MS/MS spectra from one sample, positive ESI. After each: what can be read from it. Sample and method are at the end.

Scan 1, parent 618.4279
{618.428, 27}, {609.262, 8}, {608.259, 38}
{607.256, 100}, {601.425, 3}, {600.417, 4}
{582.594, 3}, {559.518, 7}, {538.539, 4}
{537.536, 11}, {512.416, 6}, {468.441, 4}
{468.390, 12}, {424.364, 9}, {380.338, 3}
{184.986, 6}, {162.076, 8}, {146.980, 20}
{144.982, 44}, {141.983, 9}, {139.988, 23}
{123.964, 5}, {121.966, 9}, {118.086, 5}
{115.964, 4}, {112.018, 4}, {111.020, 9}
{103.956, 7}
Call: Small ions: 162.076 C6H12NO4+, 118.086 C5H12NO2+. No formula scored well. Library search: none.

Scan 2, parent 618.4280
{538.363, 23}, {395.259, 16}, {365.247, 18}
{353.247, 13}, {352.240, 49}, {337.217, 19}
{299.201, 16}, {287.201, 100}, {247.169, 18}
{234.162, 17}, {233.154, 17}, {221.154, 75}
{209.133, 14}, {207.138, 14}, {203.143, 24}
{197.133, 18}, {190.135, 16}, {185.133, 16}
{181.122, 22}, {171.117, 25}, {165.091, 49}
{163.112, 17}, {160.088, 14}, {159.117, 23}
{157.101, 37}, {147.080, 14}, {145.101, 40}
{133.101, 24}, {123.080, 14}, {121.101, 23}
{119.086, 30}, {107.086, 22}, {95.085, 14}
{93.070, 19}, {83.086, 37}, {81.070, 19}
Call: Small ions: 163.112 C11H15O+, 159.117 C12H15+, 157.101 C12H13+, 145.101 C11H13+, 133.101 C10H13+, 123.080 C8H11O+, 121.101 C9H13+, 119.086 C9H11+, 107.086 C8H11+, 95.085 C7H11+, 93.070 C7H9+, 83.086 C6H11+, 81.070 C6H9+. No formula scored well. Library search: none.

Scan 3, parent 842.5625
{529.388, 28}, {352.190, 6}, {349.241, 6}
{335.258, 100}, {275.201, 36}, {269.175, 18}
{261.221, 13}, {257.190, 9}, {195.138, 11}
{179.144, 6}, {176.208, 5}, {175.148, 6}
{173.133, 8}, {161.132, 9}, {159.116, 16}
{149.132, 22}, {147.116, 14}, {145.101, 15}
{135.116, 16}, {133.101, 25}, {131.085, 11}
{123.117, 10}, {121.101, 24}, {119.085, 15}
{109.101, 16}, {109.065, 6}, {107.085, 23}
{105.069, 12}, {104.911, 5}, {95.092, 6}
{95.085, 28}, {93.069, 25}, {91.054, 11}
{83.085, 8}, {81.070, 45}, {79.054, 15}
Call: Small ions: 161.132 C12H17+, 159.116 C12H15+, 149.132 C11H17+, 147.116 C11H15+, 145.101 C11H13+, 135.116 C10H15+, 133.101 C10H13+, 131.085 C10H11+, 123.117 C9H15+, 121.101 C9H13+, 119.085 C9H11+, 109.101 C8H13+, 109.065 C7H9O+, 107.085 C8H11+, 105.069 C8H9+, 95.085 C7H11+, 93.069 C7H9+, 91.054 C7H7+, 83.085 C6H11+, 81.070 C6H9+, 79.054 C6H7+. No formula scored well. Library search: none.

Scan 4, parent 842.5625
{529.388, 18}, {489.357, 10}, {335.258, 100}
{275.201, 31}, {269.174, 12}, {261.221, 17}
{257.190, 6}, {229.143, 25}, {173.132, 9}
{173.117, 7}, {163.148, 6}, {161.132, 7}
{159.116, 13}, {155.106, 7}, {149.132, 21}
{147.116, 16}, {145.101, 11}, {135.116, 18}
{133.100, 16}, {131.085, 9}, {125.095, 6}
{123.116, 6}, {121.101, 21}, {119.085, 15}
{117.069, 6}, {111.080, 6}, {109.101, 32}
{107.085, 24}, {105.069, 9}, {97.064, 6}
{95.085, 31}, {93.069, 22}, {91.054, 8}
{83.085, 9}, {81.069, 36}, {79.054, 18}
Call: Small ions: 173.132 C13H17+, 173.117 C9H17O3+, 163.148 C12H19+, 161.132 C12H17+, 159.116 C12H15+, 155.106 C9H15O2+, 149.132 C11H17+, 147.116 C11H15+, 145.101 C11H13+, 133.100 C10H13+, 131.085 C10H11+, 123.116 C9H15+, 121.101 C9H13+, 119.085 C9H11+, 117.069 C9H9+, 111.080 C7H11O+, 109.101 C8H13+, 107.085 C8H11+, 105.069 C8H9+, 97.064 C6H9O+, 95.085 C7H11+, 93.069 C7H9+, 91.054 C7H7+, 83.085 C6H11+, 81.069 C6H9+, 79.054 C6H7+. No formula scored well. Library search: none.

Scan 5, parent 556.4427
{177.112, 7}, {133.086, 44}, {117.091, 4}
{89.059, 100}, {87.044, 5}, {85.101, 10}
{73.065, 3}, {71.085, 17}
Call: Likely Octaethylene glycol monododecyl ether, CCCCCCCCCCCCOCCOCCOCCOCCOCCOCCOCCOCCO or a close isomer (C28H58O9, [M+NH4]+). Likely class: Organooxygen compounds.
Peaks: 71.085 C5H11+ | 85.101 C6H13+ | 87.044 C4H7O2+ | 89.059 C4H9O2+ | 117.091 C6H13O2+ | 133.086 C6H13O3+ | 177.112 C8H17O4+
Structure candidates for C28H58O9 [M+NH4]+, most likely first: Octaethylene glycol monododecyl ether, CCCCCCCCCCCCOCCOCCOCCOCCOCCOCCOCCOCCO (0.74) | other (0.26)

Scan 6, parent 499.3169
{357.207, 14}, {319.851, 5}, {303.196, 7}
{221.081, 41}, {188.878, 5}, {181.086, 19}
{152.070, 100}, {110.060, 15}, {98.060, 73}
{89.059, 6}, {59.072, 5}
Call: Best ion formula, uncertain: C29H43N2O5+. This scan alone may not settle the call.
Peaks: 98.060 C5H8NO+ | 110.060 C6H8NO+ | 152.070 C8H10NO2+ | 181.086 C10H13O3+ | 221.081 C12H13O4+ | 303.196 C19H27O3+

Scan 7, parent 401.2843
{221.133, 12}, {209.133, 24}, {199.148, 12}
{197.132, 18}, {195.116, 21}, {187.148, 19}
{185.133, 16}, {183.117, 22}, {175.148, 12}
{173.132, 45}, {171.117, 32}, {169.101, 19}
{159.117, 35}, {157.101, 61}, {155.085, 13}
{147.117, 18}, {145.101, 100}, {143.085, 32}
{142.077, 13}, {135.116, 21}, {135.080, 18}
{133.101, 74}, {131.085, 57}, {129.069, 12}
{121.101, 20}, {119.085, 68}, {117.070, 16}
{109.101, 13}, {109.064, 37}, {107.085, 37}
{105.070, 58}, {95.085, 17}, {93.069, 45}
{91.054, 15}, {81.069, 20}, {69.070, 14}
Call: Candidate ion formulas, none certain: C29H37O+ (score 0.89, explains 96%). Assuming C29H37O+: assigned ions: 221.133 C17H17+, 209.133 C16H17+, 199.148 C15H19+, 197.132 C15H17+, 195.116 C15H15+, 187.148 C14H19+, 185.133 C14H17+, 183.117 C14H15+, 175.148 C13H19+, 173.132 C13H17+, 171.117 C13H15+, 169.101 C13H13+, 159.117 C12H15+, 157.101 C12H13+, 155.085 C12H11+, 147.117 C11H15+, 145.101 C11H13+, 143.085 C11H11+, 135.116 C10H15+, 135.080 C9H11O+, 133.101 C10H13+, 131.085 C10H11+, 129.069 C10H9+, 121.101 C9H13+, 119.085 C9H11+, 117.070 C9H9+, 109.101 C8H13+, 109.064 C7H9O+, 107.085 C8H11+, 105.070 C8H9+, 95.085 C7H11+, 93.069 C7H9+, 91.054 C7H7+, 81.069 C6H9+, 69.070 C5H9+. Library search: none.

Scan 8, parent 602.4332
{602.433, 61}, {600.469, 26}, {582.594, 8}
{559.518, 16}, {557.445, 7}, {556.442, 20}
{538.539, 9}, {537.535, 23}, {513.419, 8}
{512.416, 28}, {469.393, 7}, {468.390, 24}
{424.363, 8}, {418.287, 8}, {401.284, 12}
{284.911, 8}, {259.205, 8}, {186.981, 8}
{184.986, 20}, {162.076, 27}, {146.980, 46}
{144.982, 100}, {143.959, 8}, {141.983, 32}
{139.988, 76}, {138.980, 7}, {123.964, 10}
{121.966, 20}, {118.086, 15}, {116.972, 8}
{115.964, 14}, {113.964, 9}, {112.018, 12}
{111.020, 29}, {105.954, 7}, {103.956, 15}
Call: Small ions: 162.076 C6H12NO4+, 118.086 C5H12NO2+. No formula scored well. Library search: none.

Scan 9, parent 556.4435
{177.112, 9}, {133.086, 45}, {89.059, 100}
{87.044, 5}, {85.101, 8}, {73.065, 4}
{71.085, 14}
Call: Likely Octaethylene glycol monododecyl ether, CCCCCCCCCCCCOCCOCCOCCOCCOCCOCCOCCOCCO or a close isomer (C28H58O9, [M+NH4]+).
Peaks: 71.085 C5H11+ | 85.101 C6H13+ | 87.044 C4H7O2+ | 89.059 C4H9O2+ | 133.086 C6H13O3+ | 177.112 C8H17O4+
Structure candidates for C28H58O9 [M+NH4]+, most likely first: Octaethylene glycol monododecyl ether, CCCCCCCCCCCCOCCOCCOCCOCCOCCOCCOCCOCCO (0.73) | other (0.27)

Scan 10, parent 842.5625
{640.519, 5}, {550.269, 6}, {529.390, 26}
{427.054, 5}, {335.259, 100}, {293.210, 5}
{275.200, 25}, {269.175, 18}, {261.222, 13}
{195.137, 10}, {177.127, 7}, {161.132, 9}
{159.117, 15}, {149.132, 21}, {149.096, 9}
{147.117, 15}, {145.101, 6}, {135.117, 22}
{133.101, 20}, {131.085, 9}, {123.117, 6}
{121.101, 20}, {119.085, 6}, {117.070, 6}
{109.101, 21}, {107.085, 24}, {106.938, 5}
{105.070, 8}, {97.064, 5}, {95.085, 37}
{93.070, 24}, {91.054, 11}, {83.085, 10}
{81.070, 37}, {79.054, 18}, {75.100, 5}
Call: Small ions: 161.132 C12H17+, 159.117 C12H15+, 149.132 C11H17+, 149.096 C10H13O+, 147.117 C11H15+, 145.101 C11H13+, 135.117 C10H15+, 133.101 C10H13+, 131.085 C10H11+, 123.117 C9H15+, 121.101 C9H13+, 119.085 C9H11+, 117.070 C9H9+, 109.101 C8H13+, 107.085 C8H11+, 105.070 C8H9+, 95.085 C7H11+, 93.070 C7H9+, 91.054 C7H7+, 83.085 C6H11+, 81.070 C6H9+, 79.054 C6H7+. No formula scored well. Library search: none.

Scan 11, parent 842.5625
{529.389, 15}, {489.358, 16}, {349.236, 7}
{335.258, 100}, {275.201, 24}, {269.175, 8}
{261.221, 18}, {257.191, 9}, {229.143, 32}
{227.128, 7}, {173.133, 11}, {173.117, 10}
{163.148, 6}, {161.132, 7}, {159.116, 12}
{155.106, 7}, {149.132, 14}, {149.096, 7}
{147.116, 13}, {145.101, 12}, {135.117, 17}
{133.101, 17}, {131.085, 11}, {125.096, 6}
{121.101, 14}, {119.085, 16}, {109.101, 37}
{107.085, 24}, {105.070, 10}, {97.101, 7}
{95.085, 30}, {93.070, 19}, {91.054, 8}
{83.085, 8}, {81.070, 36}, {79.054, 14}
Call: Small ions: 173.117 C9H17O3+, 161.132 C12H17+, 159.116 C12H15+, 155.106 C9H15O2+, 149.132 C11H17+, 149.096 C10H13O+, 147.116 C11H15+, 145.101 C11H13+, 135.117 C10H15+, 133.101 C10H13+, 131.085 C10H11+, 125.096 C8H13O+, 121.101 C9H13+, 119.085 C9H11+, 109.101 C8H13+, 107.085 C8H11+, 105.070 C8H9+, 97.101 C7H13+, 95.085 C7H11+, 93.070 C7H9+, 91.054 C7H7+, 83.085 C6H11+, 81.070 C6H9+, 79.054 C6H7+. No formula scored well. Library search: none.

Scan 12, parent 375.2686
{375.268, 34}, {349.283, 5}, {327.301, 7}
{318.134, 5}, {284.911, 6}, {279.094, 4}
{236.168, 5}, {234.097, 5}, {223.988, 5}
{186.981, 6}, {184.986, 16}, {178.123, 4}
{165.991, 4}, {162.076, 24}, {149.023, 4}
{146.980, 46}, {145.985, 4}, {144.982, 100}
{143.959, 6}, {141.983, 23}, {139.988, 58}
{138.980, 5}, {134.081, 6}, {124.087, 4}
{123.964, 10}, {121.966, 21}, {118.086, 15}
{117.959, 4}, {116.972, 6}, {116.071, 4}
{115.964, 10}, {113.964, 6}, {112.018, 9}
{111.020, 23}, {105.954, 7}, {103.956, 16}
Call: Best ion formula, uncertain: C27H35O+. This scan alone may not settle the call. Much of the strong signal is not assigned to this ion.

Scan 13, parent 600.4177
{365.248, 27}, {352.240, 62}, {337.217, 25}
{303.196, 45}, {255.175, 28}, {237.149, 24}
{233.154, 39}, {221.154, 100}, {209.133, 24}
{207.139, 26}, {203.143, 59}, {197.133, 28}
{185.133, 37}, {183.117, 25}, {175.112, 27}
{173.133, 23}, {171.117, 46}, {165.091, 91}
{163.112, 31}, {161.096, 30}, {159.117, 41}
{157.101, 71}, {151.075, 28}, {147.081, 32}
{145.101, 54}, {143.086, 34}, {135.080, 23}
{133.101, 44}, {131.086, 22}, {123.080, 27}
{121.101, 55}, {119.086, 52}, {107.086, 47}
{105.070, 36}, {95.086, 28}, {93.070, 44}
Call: Small ions: 163.112 C11H15O+, 157.101 C12H13+, 151.075 C9H11O2+, 145.101 C11H13+, 143.086 C11H11+, 135.080 C9H11O+, 133.101 C10H13+, 131.086 C10H11+, 123.080 C8H11O+, 121.101 C9H13+, 119.086 C9H11+, 107.086 C8H11+, 105.070 C8H9+, 95.086 C7H11+, 93.070 C7H9+. No formula scored well. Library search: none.

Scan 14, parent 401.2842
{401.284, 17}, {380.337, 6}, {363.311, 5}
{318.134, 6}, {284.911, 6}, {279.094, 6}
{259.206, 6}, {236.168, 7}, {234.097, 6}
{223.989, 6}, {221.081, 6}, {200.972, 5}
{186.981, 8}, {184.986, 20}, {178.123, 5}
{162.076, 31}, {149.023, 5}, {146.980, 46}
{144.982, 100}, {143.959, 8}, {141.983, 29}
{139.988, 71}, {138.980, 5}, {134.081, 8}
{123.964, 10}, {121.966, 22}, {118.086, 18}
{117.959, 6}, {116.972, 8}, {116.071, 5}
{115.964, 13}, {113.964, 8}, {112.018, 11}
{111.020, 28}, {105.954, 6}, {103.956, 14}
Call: Small ions: 162.076 C6H12NO4+, 134.081 C5H12NO3+, 118.086 C5H12NO2+, 116.071 C5H10NO2+. No formula scored well. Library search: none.

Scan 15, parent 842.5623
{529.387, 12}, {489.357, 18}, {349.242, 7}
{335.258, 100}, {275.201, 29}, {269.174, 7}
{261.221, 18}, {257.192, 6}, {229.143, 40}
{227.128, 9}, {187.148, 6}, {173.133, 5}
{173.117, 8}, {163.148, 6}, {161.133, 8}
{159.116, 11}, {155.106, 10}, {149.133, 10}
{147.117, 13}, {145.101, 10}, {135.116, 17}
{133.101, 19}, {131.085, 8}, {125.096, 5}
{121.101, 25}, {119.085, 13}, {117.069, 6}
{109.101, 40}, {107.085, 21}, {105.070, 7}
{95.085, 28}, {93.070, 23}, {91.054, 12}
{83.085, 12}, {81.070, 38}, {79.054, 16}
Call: Small ions: 173.133 C13H17+, 173.117 C9H17O3+, 163.148 C12H19+, 161.133 C12H17+, 159.116 C12H15+, 155.106 C9H15O2+, 147.117 C11H15+, 145.101 C11H13+, 135.116 C10H15+, 133.101 C10H13+, 125.096 C8H13O+, 121.101 C9H13+, 119.085 C9H11+, 117.069 C9H9+, 109.101 C8H13+, 107.085 C8H11+, 105.070 C8H9+, 95.085 C7H11+, 93.070 C7H9+, 91.054 C7H7+, 83.085 C6H11+, 81.070 C6H9+, 79.054 C6H7+. No formula scored well. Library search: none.
